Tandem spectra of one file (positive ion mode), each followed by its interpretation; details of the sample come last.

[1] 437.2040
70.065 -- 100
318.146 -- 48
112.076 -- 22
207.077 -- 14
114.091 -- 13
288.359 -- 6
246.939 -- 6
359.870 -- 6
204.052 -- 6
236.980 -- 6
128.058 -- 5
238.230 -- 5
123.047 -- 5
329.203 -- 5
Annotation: Ion formula probably C20H29N4O7+. This ion alone may not settle the call. (p = 0.67). Observed at 202 s.
Assigned peaks: 70.065 C4H8N+; 112.076 C6H10NO+; 114.091 C6H12NO+; 207.077 C10H11N2O3+

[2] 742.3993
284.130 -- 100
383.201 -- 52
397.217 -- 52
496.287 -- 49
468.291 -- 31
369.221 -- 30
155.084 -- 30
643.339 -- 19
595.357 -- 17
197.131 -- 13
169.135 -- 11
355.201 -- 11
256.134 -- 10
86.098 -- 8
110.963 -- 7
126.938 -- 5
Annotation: C33H56N7O12+; most likely C33H55N7O12 as [M+H]+. No structure assigned. A better scan would help confirm this. (p = 0.86). Observed at 204 s.
Assigned peaks: 256.134 C16H18NO2+; 355.201 C21H27N2O3+; 369.221 C27H29O+; 643.339 C29H49N5O11+•
Ranked candidates for C33H55N7O12 [M+H]+: CCC(C)C(NC(=O)C(CCC(=O)O)NC(=O)CNC(=O)C1CCCN1C(=O)C(N)C(C)C)C(=O)NC(C(=O)NC(CCC(=O)O)C(=O)O)C(C)C, p=44%; other, p=56%

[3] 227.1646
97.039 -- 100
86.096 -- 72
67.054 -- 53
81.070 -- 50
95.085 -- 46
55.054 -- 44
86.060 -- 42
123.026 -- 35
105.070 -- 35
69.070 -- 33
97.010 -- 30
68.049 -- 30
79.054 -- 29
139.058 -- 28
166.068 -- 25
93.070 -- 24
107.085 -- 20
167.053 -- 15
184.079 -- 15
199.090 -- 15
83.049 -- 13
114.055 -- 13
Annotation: Fragments with one fitting formula: 107.085 C8H11+, 95.085 C7H11+, 93.070 C7H9+, 83.049 C5H7O+, 81.070 C6H9+, 79.054 C6H7+, 69.070 C5H9+, 67.054 C5H7+, 55.054 C4H7+. Observed at 206 s.

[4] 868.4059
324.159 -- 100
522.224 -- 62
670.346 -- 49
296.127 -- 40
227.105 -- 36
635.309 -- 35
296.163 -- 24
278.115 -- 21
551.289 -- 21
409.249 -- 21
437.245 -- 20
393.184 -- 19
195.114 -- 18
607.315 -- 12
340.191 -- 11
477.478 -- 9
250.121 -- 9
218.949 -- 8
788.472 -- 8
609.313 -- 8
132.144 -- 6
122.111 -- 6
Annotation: C37H58N9O15+; most likely C37H57N9O15 as [M+H]+. No structure assigned. Likely class: Polypeptides. (p = 0.83). Observed at 207 s.
Assigned peaks: 195.114 C10H15N2O2+; 227.105 C13H13N3O+•; 278.115 C14H12N7+; 296.127 C18H18NO3+; 324.159 C20H22NO3+; 340.191 C21H26NO3+; 409.249 C25H33N2O3+

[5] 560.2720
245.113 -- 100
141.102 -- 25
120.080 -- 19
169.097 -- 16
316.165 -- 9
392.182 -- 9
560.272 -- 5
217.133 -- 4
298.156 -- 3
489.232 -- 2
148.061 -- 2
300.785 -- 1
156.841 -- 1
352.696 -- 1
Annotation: [M+H]+ of C27H37N5O8; probably CC(N)C(=O)N1CCCC1C(=O)NC(Cc1ccccc1)C(=O)N1CCCC1C(=O)NC(CCC(=O)O)C(=O)O or a near isomer. Likely class: Polypeptides. (p = 0.77). Observed at 211 s.
Assigned peaks: 120.080 C8H10N+; 141.102 C7H13N2O+; 169.097 C8H13N2O2+; 217.133 C13H17N2O+; 245.113 C10H17N2O5+; 316.165 C17H22N3O3+; 560.272 precursor
Ranked candidates for C27H37N5O8 [M+H]+: CC(N)C(=O)N1CCCC1C(=O)NC(Cc1ccccc1)C(=O)N1CCCC1C(=O)NC(CCC(=O)O)C(=O)O, p=77%; other, p=23%

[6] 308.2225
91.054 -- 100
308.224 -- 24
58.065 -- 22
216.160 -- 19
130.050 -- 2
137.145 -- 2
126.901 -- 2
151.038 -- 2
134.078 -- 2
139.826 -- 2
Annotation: Ion formula probably C18H30NO3+. (p = 0.80). Observed at 212 s.
Assigned peaks: 58.065 C3H8N+; 91.054 C7H7+; 216.160 C11H22NO3+; 308.224 precursor

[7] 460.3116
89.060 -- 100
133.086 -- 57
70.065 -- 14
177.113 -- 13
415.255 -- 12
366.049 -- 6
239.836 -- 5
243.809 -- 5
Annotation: C20H46NO10+; most likely C20H42O10 as [M+NH4]+. No structure assigned. Likely class: Organooxygen compounds. (p = 0.87). Observed at 213 s.
Assigned peaks: 89.060 C4H9O2+; 133.086 C6H13O3+; 415.255 C18H39O10+
Ranked candidates for C20H42O10 [M+NH4]+: PEG-10EO, CCOCCOCCOCCOCCOCCOCCOCCOCCOCCO, p=39%; other, p=61%

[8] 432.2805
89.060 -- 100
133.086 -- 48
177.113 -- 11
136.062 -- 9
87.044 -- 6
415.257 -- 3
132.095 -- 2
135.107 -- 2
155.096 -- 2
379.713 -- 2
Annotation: Likely Nonaethylene glycol, OCCOCCOCCOCCOCCOCCOCCOCCOCCO (C18H38O10, [M+NH4]+). Likely class: Organooxygen compounds. (p = 0.87). Observed at 213 s.
Assigned peaks: 87.044 C4H7O2+; 89.060 C4H9O2+ from *CCOCCO; 133.086 C6H13O3+ from *CCOCCOCCO; 177.113 C8H17O4+ from *CCOCCOCCOCCO
Ranked candidates for C18H38O10 [M+NH4]+: Nonaethylene glycol, OCCOCCOCCOCCOCCOCCOCCOCCOCCO, p=87%; other, p=13%

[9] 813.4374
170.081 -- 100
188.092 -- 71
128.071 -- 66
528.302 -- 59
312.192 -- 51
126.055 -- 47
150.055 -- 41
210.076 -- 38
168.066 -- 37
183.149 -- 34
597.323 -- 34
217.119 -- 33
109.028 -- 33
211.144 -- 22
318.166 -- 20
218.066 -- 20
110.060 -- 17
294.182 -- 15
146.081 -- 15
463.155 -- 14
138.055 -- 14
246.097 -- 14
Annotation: C36H61N8O13+; most likely C36H60N8O13 as [M+H]+. No structure assigned. A better scan would help confirm this. (p = 0.88). Observed at 214 s.
Assigned peaks: 109.028 C6H5O2+; 110.060 C6H8NO+; 126.055 C6H8NO2+; 128.071 C6H10NO2+; 138.055 C7H8NO2+; 146.081 C6H12NO3+; 150.055 C8H8NO2+; 168.066 C8H10NO3+; 170.081 C8H12NO3+; 183.149 C10H19N2O+; 188.092 C8H14NO4+; 210.076 C10H12NO4+; 211.144 C11H19N2O2+

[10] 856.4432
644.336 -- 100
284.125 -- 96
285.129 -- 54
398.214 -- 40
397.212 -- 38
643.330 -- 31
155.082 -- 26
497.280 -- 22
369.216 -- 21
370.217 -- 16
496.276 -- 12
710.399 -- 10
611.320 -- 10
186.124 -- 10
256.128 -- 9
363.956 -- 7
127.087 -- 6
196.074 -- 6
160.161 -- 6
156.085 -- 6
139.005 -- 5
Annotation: C37H62N9O14+; most likely C37H61N9O14 as [M+H]+. No structure assigned. Likely class: Carboxylic acids and derivatives. A better scan would help confirm this. (p = 0.79). Observed at 214 s.
Assigned peaks: 127.087 C6H11N2O+; 155.082 C7H11N2O2+; 186.124 C8H16N3O2+; 256.128 C11H18N3O4+; 284.125 C13H14N7O+; 285.129 C9H21N2O8+; 369.216 C22H29N2O3+; 397.212 C23H29N2O4+

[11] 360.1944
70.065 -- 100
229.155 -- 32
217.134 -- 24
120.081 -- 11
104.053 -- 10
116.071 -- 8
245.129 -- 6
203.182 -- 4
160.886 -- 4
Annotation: C16H30N3O4S+; most likely C16H29N3O4S as [M+H]+. No structure assigned. A better scan would help confirm this. (p = 0.74). Observed at 215 s.
Assigned peaks: 70.065 C4H8N+; 104.053 C4H10NS+; 116.071 C5H10NO2+; 120.081 C8H10N+; 203.182 C12H27S+; 217.134 C13H17N2O+; 229.155 C11H21N2O3+; 245.129 C14H17N2O2+
Ranked candidates for C16H29N3O4S [M+H]+: Met-Pro-Leu, CSCCC(N)C(=O)N1CCCC1C(=O)NC(CC(C)C)C(=O)O, p=14%; Met-Pro-Ile, CCC(C)C(NC(=O)C1CCCN1C(=O)C(N)CCSC)C(=O)O, p=12%; other, p=74%

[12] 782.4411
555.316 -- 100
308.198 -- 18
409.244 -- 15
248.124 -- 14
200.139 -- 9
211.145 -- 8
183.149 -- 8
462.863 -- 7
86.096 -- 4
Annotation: [M+H]+ of C35H59N9O11; a weak lead is CCC(C)C(NC(=O)C(N)CC(N)=O)C(=O)N1CCCC1C(=O)N1CCCC1C(=O)NC(CC(C)C)C(=O)NC(C(=O)NC(CCC(N)=O)C(=O)O)C(C)O or something close to it. Likely class: Polypeptides. (p = 0.51). Observed at 221 s.
Assigned peaks: 86.096 C5H12N+; 183.149 C10H19N2O+; 200.139 C9H18N3O2+
Ranked candidates for C35H59N9O11 [M+H]+: CCC(C)C(NC(=O)C(N)CC(N)=O)C(=O)N1CCCC1C(=O)N1CCCC1C(=O)NC(CC(C)C)C(=O)NC(C(=O)NC(CCC(N)=O)C(=O)O)C(C)O, p=10%; other, p=90%

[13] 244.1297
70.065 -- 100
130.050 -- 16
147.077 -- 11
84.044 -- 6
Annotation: [M+H]+ of C10H17N3O4; a weak lead is Pro-Gln, NC(=O)CCC(NC(=O)C1CCCN1)C(=O)O or something close to it. Likely class: Carboxylic acids and derivatives. (p = 0.54). Observed at 223 s.
Assigned peaks: 70.065 C4H8N+; 84.044 C4H6NO+; 130.050 C5H8NO3+; 147.077 C5H11N2O3+
Ranked candidates for C10H17N3O4 [M+H]+: Pro-Gln, NC(=O)CCC(NC(=O)C1CCCN1)C(=O)O, p=54%; other, p=46%

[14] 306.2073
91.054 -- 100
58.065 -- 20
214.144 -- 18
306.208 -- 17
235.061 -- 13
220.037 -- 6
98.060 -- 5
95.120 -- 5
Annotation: Fragments with one fitting formula: 91.054 C7H7+, 58.065 C3H8N+. Often a marker: 91.054 (benzyl or tropylium); isomers are possible. Ranked ion formulas (unconfirmed): C18H28NO3+ (72% of fragment height). Observed at 227 s.

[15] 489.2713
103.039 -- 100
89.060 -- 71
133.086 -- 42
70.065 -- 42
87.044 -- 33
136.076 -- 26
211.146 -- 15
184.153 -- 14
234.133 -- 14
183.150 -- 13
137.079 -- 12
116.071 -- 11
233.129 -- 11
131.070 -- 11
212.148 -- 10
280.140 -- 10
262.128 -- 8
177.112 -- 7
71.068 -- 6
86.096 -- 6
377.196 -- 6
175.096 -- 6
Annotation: C25H37N4O6+; most likely C25H36N4O6 as [M+H]+. No structure assigned. Likely class: Polypeptides. A better scan would help confirm this. (p = 0.84). Observed at 230 s.
Assigned peaks: 70.065 C4H8N+; 86.096 C5H12N+; 87.044 C4H7O2+; 103.039 C4H7O3+; 116.071 C5H10NO2+; 131.070 C6H11O3+; 136.076 C8H10NO+; 175.096 C8H15O4+; 183.150 C10H19N2O+; 233.129 C13H17N2O2+; 234.133 C10H20NO5+; 262.128 C11H20NO6+

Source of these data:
Source: Escherichia coli
MS platform: Orbitrap ID-X
Study design: Lasso peptide biosynthetic gene clusters were expressed in heterologous hosts (Burkholderia, Escherichia coli, Streptomyces coelicolor). Cultures were grown in different media and extracted with several methods, with empty-vector strains as controls.
Method: Orbitrap ID-X LC-MS/MS
Medium: M9
Extract: methanol pellet extraction
Study: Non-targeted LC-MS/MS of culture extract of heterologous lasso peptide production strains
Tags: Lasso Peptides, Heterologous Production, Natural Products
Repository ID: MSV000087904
